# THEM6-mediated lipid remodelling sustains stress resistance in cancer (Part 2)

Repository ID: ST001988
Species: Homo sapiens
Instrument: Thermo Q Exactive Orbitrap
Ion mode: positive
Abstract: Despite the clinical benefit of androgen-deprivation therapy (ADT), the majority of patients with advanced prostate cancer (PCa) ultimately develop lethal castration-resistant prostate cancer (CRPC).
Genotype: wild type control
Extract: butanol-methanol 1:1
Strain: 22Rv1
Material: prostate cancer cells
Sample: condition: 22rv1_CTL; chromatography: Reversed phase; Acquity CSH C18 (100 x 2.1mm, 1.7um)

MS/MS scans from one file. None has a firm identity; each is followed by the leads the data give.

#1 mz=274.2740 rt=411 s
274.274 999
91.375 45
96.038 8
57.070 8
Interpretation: Tentative composition C16H36NO2+. A better scan would help confirm this.

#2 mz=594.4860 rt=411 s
104.107 999 C5H14NO+
594.488 445 C32H69NO6P+ precursor
398.830 235
380.820 72
455.739 58
289.358 49
547.592 49
342.374 47 C22H48NO+
474.456 47
142.890 39
77.085 36
Interpretation: Likely the lipid LPC O-24:0 (C32H68NO6P, [M+H]+).

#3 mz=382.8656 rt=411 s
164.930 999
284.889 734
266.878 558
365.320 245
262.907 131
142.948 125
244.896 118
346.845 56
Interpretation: Reads as inorganic or metal-containing ion.
